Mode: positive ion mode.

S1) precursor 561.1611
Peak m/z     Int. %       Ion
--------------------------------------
71.0498      11           C4H7O+
85.0289      11           C4H5O2+
129.0547     5            C6H9O3+
283.0598     10           C16H11O5+
299.0553     7            C16H11O6+
311.0546     9            C17H11O6+
313.0702     31           C17H13O6+
323.0918     4            C19H15O5+
351.0860     15           C20H15O6+
353.0652     76           C19H13O7+
369.0958     4            C20H17O7+ (C7H12O6 lost)
371.0757     11           C19H15O8+ (C8H14O5 lost)
379.0818     6            C21H15O7+ (C6H14O6 lost)
397.0915     100          C21H17O8+ (C6H12O5 lost)
415.1020     84           C21H19O9+ (C6H10O4 lost)
561.1590     5            C27H29O13+ (precursor)
Result: [M+H]+ of C27H28O13; probably cassiaoccidentalin A, CC1OC(c2c(O)cc3oc(-c4ccc(O)cc4)cc(=O)c3c2O)C(OC2OC(C)C(O)C(O)C2O)C(=O)C1O or a near isomer. Class: Flavonoids. Estimated probability 0.85. Eluted at 5.1 min.
Chance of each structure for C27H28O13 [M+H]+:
  cassiaoccidentalin A, CC1OC(c2c(O)cc3oc(-c4ccc(O)cc4)cc(=O)c3c2O)C(OC2OC(C)C(O)C(O)C2O)C(=O)C1O (0.16)
  CC1OC(c2c(O)cc(O)c3c(=O)cc(-c4ccc(O)cc4)oc23)C(OC2OC(C)C(O)C(O)C2O)C(=O)C1O (0.04)
  other (0.80)

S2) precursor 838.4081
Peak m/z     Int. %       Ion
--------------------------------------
69.0341      6            C4H5O+
83.0496      9            C5H7O+
85.0289      11           C4H5O2+
111.0443     20           C6H7O2+
119.0858     12           C9H11+
129.0545     21           C6H9O3+
137.0961     4            C9H13O+
147.0807     23           C10H11O+
155.0695     6            C8H11O3+
165.0909     30           C10H13O2+
183.1015     15           C10H15O3+
235.1331     4            C14H19O3+
239.0910     6            C12H15O5+
275.1276     6            C16H19O4+
293.1377     37           C16H21O5+
311.1486     100          C16H23O6+
336.1465     7
336.1800     5            C18H26NO5+
439.1957     4            C22H31O9+
457.2069     9            C22H33O10+
621.2881     7
777.3583     4            C36H57O18+ (C2H7NO lost)
Result: Tentative composition C38H64NO19+. Estimated probability 0.51. Eluted at 5.1 min.

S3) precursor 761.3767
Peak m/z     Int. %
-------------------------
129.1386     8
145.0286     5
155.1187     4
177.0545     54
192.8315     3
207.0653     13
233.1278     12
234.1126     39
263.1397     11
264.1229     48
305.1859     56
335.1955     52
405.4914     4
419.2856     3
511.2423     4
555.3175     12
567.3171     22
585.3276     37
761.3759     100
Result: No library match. No formula scored well. Low-mass fragments fit 155.1187 C8H15N2O+, 129.1386 C7H17N2+. Eluted at 5.1 min.

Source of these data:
Species: Senegalia roemeriana
MS platform: Orbitrap Fusion
This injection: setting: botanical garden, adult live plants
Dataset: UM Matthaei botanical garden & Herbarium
Keywords: Plant peptides
